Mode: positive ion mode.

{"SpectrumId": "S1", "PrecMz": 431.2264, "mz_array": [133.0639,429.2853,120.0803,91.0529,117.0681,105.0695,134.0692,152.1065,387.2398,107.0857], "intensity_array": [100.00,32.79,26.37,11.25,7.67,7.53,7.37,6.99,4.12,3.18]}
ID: Fragments with one fitting formula: 120.0803 C8H10N+, 105.0695 C8H9+. Commonly read as 120.0803 (phenylalanine immonium), though other structures fit. It comes off at 5.5 min.

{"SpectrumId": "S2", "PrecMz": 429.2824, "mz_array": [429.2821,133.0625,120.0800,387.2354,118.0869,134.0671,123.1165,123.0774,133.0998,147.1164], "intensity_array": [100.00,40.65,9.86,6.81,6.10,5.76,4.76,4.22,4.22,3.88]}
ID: Mass differences fit C3H6 to 387.2354. Fragments with one fitting formula: 147.1164 C11H15+, 123.1165 C9H15+, 120.0800 C8H10N+, 118.0869 C5H12NO2+. Commonly read as 120.0800 (phenylalanine immonium), though other structures fit. It comes off at 5.5 min.

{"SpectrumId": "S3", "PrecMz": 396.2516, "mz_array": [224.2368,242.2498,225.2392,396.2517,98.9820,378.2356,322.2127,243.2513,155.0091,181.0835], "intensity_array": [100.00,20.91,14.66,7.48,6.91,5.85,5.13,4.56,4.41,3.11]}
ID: Likely formula C18H38NO6P ([M+H]+, ion C18H39NO6P+). Estimated probability 0.79. It comes off at 5.7 min.
Peaks:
- 396.2517 C18H39NO6P+ (precursor)
- 378.2356 C18H37NO5P+ (H2O lost)
- 322.2127 C15H33NO4P+ (C3H6O2 lost)
- 224.2368 C15H30N+ (C3H9O6P lost)
- 155.0091 C3H8O5P+

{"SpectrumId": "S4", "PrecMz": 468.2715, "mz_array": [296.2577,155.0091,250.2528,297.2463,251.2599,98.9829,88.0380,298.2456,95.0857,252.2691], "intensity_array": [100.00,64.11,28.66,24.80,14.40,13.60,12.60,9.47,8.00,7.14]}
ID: Tentatively the lipid LPS O-15:1 (C21H42NO8P, [M+H]+). Estimated probability 0.77. It comes off at 6.2 min.
Peaks:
- 296.2577 C18H34NO2+ (C3H9O6P lost)
- 252.2691 C17H34N+
- 250.2528 C17H32N+
- 155.0091 C3H8O5P+
- 98.9829 H4O4P+
- 95.0857 C7H11+
- 88.0380 C3H6NO2+

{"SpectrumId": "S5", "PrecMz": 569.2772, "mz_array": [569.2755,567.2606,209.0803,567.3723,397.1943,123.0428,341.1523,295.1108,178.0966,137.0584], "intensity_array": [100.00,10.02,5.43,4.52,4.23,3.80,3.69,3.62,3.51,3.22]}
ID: Ion formula probably C33H37N4O5+. This scan alone may not settle the call. Estimated probability 0.75. It comes off at 6.5 min.
Peaks:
- 569.2755 C33H37N4O5+ (precursor)
- 397.1943 C31H25+ (C2H12N4O5 lost)
- 341.1523 C24H21O2+
- 295.1108 C22H15O+
- 178.0966 C9H12N3O+
- 137.0584 C8H9O2+
- 123.0428 C7H7O2+

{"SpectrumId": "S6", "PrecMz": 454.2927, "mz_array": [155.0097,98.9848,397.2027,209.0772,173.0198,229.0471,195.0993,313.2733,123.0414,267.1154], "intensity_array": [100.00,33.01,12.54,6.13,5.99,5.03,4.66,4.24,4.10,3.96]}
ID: The ion is C21H45NO7P+. Class: Glycerophospholipids. This scan alone may not settle the call. Estimated probability 0.93. It comes off at 6.5 min.
Peaks:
- 313.2733 C19H37O3+ (C2H8NO4P lost)
- 195.0993 C11H15O3+
- 173.0198 C3H10O6P+
- 155.0097 C3H8O5P+
- 98.9848 H4O4P+

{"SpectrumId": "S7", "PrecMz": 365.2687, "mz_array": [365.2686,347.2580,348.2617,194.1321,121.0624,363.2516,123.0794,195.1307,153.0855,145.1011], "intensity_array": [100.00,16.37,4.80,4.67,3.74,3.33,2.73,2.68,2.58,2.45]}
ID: Likely formula C22H36O4 ([M+H]+, ion C22H37O4+). It comes off at 6.6 min.

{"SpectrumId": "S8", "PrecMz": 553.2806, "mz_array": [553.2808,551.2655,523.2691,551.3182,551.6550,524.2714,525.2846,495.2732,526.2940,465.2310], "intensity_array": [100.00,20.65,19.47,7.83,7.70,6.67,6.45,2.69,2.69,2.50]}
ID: Mass differences fit CO to 525.2846, CH2O to 523.2691. It comes off at 6.9 min.

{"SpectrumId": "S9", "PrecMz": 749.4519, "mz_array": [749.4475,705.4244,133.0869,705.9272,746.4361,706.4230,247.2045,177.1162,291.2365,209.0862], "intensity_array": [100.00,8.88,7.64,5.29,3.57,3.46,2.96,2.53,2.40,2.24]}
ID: Ion formula probably C34H69O17+. This scan alone may not settle the call. It comes off at 6.9 min.

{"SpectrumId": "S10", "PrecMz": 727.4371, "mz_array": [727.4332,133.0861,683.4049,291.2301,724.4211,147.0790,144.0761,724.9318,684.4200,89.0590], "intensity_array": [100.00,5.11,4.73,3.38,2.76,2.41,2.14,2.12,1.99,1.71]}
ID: Fragments with one fitting formula: 89.0590 C4H9O2+. Commonly read as 89.0590 (polyethylene glycol unit), though other structures fit. It comes off at 6.9 min.

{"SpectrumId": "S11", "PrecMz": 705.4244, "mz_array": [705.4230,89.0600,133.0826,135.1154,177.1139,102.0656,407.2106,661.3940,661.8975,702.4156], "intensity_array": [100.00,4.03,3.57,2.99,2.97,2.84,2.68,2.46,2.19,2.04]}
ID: Ion formula probably C32H65O16+. This scan alone may not settle the call. It comes off at 6.9 min.

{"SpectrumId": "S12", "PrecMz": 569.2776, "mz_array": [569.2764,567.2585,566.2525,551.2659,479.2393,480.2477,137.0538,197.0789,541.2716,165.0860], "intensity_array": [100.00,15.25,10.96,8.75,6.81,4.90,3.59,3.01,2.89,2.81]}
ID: Ion formula probably C33H37N4O5+. This scan alone may not settle the call. Estimated probability 0.77. It comes off at 7.1 min.
Peaks:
- 569.2764 C33H37N4O5+ (precursor)
- 551.2659 C33H35N4O4+ (H2O lost)
- 479.2393 C30H31N4O2+ (C3H6O3 lost)
- 197.0789 C10H13O4+
- 165.0860 C5H13N2O4+
- 137.0538 C3H9N2O4+

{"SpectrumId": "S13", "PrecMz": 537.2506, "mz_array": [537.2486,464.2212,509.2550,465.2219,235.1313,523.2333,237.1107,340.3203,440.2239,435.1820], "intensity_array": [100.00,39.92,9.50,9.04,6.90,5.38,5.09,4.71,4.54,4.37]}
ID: [M+H]+ of C32H32N4O4; best candidate, uncertain: C=Cc1c2[nH]c(c1C)C=C1NC(=C3c4[nH]c(c(C)c4C(=O)C3C(=O)O)C=c3[nH]c(c(C=O)c3CC)=C2)C(C)C1C. Estimated probability 0.64. It comes off at 7.5 min.
Chance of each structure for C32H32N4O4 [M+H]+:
- C=Cc1c2[nH]c(c1C)C=C1NC(=C3c4[nH]c(c(C)c4C(=O)C3C(=O)O)C=c3[nH]c(c(C=O)c3CC)=C2)C(C)C1C, p=0.64
- something else, p=0.36
Peaks:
- 537.2486 C32H33N4O4+ (precursor)
- 523.2333 C31H31N4O4+ (CH2 lost)
- 509.2550 C31H33N4O3+ (CO lost)
- 464.2212 C31H30NO3+ (CH3N3O lost)
- 435.1820 C27H23N4O2+ (C5H10O2 lost)
- 235.1313 C14H19O3+

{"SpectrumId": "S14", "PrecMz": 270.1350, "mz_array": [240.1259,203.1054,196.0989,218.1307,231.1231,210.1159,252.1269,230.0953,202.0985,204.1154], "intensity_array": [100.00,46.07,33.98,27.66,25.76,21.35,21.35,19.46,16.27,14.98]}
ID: Formula candidates: C13H21ClN3O+ (62% of fragment height). It comes off at 7.9 min.

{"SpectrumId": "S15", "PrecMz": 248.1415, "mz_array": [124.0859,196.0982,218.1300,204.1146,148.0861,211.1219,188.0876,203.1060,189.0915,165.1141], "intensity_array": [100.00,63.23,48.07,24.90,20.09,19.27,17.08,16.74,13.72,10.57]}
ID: Probably not a sample metabolite as such: calcium adduct ion, CaC9H24N2O3+. Estimated probability 0.51. It comes off at 8.0 min.

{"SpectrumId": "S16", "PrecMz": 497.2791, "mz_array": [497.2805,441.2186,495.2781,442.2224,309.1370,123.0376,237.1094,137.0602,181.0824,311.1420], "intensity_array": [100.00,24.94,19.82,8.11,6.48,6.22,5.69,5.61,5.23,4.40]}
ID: Ion formula probably C24H41N4O5S+. This scan alone may not settle the call. It comes off at 8.0 min.

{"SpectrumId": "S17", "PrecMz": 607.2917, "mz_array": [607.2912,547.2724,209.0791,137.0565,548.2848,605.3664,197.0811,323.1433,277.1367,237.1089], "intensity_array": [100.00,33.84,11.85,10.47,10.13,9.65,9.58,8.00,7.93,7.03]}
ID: Ion formula probably C36H39N4O5+. This scan alone may not settle the call. Estimated probability 0.77. It comes off at 8.8 min.
Peaks:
- 607.2912 C36H39N4O5+ (precursor)
- 548.2848 C35H38N3O3+ (CHNO2 lost)
- 323.1433 C24H19O+
- 209.0791 C11H13O4+

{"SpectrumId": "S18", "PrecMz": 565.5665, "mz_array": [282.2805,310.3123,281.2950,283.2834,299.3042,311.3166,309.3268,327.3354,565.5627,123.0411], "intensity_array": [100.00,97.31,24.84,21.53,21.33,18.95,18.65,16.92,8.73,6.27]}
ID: The ion is C36H73N2O2+. This scan alone may not settle the call. It comes off at 9.1 min.

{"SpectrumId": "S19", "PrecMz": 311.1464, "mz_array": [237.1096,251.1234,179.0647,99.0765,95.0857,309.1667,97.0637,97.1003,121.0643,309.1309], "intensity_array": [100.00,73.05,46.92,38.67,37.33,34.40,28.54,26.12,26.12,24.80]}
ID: Ion formula probably C14H24NaO6+. This scan alone may not settle the call. Estimated probability 0.73. It comes off at 9.2 min.
Peaks:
- 251.1234 C12H20NaO4+ (C2H4O2 lost)
- 121.0643 C8H9O+ (C6H15NaO5 lost)
- 97.1003 C7H13+
- 97.0637 C6H9O+
- 95.0857 C7H11+

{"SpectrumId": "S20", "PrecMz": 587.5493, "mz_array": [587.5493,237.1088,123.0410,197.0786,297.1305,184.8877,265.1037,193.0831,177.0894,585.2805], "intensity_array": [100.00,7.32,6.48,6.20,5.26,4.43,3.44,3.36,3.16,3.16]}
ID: Ion formula probably C36H72N2NaO2+. Another ion of the same compound would help confirm this. It comes off at 9.2 min.

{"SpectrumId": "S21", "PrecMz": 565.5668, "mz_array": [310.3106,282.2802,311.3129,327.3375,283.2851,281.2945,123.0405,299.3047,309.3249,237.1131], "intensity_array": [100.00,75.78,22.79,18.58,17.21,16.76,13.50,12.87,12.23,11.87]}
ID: Ion formula probably C36H73N2O2+. This scan alone may not settle the call. It comes off at 9.6 min.

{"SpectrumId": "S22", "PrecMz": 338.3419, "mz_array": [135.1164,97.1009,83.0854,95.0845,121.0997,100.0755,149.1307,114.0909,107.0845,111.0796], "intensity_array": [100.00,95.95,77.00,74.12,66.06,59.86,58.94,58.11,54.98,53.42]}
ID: Likely formula C22H43NO ([M+H]+, ion C22H44NO+). Class: Fatty Acyls. Estimated probability 0.95. It comes off at 9.7 min.
Peaks:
- 149.1307 C11H17+ (C11H27NO lost)
- 135.1164 C10H15+
- 121.0997 C9H13+
- 114.0909 C6H12NO+
- 111.0796 C7H11O+
- 107.0845 C8H11+
- 100.0755 C5H10NO+
- 97.1009 C7H13+
- 95.0845 C7H11+
- 83.0854 C6H11+

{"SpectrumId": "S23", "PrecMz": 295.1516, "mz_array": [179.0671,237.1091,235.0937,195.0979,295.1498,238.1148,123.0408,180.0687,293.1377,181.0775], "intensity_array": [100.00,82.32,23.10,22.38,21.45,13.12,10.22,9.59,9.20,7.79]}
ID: Ion formula probably C14H24NaO5+. Estimated probability 0.80. It comes off at 9.9 min.
Chance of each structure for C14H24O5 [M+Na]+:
- 1,2-bis[(4S)-2,2-dimethyl-1,3-dioxolan-4-yl]but-3-en-2-ol, C=CC(O)(CC1COC(C)(C)O1)C1COC(C)(C)O1, p=0.16
- something else, p=0.84
Peaks:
- 295.1498 C14H24NaO5+ (precursor)
- 235.0937 C11H16NaO4+ (C3H8O lost)
- 195.0979 C9H16NaO3+ (C5H8O2 lost)
- 179.0671 C8H12NaO3+ (C6H12O2 lost)
- 123.0408 C5H8NaO2+ (C9H16O3 lost)

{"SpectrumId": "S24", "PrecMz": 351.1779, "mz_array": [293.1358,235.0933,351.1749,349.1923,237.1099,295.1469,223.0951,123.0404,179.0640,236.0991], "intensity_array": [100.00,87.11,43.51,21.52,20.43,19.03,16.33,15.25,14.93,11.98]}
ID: Likely formula C17H28O6 ([M+Na]+, ion C17H28NaO6+). It comes off at 10.0 min.

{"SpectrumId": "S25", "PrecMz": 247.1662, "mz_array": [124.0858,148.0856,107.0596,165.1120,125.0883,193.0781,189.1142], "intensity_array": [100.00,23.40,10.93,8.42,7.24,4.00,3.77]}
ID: Ion formula probably C12H19N6+. Estimated probability 0.74. It comes off at 10.1 min.
Peaks:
- 165.1120 C8H13N4+ (C4H6N2 lost)
- 148.0856 C8H10N3+ (C4H9N3 lost)
- 124.0858 C6H10N3+ (C6H9N3 lost)
- 107.0596 C6H7N2+ (C6H12N4 lost)

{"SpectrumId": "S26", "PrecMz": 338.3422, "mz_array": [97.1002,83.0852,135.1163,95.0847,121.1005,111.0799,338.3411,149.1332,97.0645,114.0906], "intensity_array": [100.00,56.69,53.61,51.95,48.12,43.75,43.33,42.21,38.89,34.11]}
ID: Likely formula C22H43NO ([M+H]+, ion C22H44NO+). Class: Fatty Acyls. Estimated probability 0.94. It comes off at 10.2 min.
Peaks:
- 338.3411 C22H44NO+ (precursor)
- 135.1163 C10H15+
- 121.1005 C9H13+
- 114.0906 C6H12NO+
- 111.0799 C7H11O+
- 97.1002 C7H13+
- 97.0645 C6H9O+
- 95.0847 C7H11+
- 83.0852 C6H11+

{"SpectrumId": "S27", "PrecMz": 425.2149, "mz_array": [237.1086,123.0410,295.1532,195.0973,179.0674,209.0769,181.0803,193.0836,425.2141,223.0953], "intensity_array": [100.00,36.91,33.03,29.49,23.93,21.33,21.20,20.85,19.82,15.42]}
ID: Likely formula C20H34O8 ([M+Na]+, ion C20H34NaO8+). Estimated probability 0.90. It comes off at 10.4 min.
Peaks:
- 425.2141 C20H34NaO8+ (precursor)
- 295.1532 C16H23O5+ (C4H11NaO3 lost)
- 237.1086 C11H18NaO4+ (C9H16O4 lost)
- 223.0953 C12H15O4+
- 209.0769 C9H14NaO4+
- 195.0973 C9H16NaO3+
- 179.0674 C8H12NaO3+
- 123.0410 C5H8NaO2+

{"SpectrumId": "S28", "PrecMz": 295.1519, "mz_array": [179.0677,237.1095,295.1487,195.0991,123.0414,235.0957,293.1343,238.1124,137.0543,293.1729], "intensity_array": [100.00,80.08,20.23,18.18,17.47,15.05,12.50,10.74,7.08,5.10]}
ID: Ion formula probably C14H24NaO5+. Estimated probability 0.80. It comes off at 10.4 min.
Chance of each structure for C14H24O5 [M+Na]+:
- 1,2-bis[(4S)-2,2-dimethyl-1,3-dioxolan-4-yl]but-3-en-2-ol, C=CC(O)(CC1COC(C)(C)O1)C1COC(C)(C)O1, p=0.16
- something else, p=0.84
Peaks:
- 295.1487 C14H24NaO5+ (precursor)
- 179.0677 C8H12NaO3+ (C6H12O2 lost)
- 123.0414 C5H8NaO2+ (C9H16O3 lost)

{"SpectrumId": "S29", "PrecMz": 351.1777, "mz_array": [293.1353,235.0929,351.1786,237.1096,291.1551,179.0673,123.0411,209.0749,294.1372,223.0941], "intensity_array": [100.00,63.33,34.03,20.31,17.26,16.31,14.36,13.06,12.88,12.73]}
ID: Likely formula C17H28O6 ([M+Na]+, ion C17H28NaO6+). Estimated probability 0.84. It comes off at 10.5 min.
Peaks:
- 351.1786 C17H28NaO6+ (precursor)
- 291.1551 C15H24NaO4+ (C2H4O2 lost)
- 235.0929 C11H16NaO4+ (C6H12O2 lost)
- 179.0673 C8H12NaO3+ (C9H16O3 lost)
- 123.0411 C5H8NaO2+

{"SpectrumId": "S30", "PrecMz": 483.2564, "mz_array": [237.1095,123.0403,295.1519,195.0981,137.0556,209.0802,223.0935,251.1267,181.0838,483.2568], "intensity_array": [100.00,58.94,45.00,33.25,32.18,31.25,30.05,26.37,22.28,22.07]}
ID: Ion formula probably C23H40NaO9+. This scan alone may not settle the call. Estimated probability 0.55. It comes off at 10.7 min.
Peaks:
- 483.2568 C23H40NaO9+ (precursor)
- 251.1267 C14H19O4+
- 209.0802 C11H13O4+
- 195.0981 C9H16NaO3+
- 137.0556 C6H10NaO2+
- 123.0403 C5H8NaO2+

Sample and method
Species: Ceratotherium simum simum
Instrument: maXis
Preparation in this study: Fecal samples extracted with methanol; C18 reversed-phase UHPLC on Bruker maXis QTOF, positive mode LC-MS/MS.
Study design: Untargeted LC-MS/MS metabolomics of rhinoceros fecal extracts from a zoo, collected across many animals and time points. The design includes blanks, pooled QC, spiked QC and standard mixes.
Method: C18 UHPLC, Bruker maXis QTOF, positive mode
Extract: methanol
Material: feces
Data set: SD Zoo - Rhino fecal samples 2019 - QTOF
Keywords: rhino, transition, fecal metabolome
